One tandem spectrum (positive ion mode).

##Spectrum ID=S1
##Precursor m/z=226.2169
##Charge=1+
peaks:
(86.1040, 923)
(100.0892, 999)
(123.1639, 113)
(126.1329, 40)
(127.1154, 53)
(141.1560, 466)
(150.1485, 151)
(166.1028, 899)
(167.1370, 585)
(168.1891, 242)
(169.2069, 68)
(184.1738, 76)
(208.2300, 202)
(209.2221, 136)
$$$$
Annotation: Tentative composition C14H28NO+. This scan alone may not settle the call. Elutes at 24.4 min.

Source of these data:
Organism: Homo sapiens
Acquired on: LTQ Velos ETD
Material: cerebrospinal fluid
Method: LC-MS/MS lipidomics, positive mode
Clinical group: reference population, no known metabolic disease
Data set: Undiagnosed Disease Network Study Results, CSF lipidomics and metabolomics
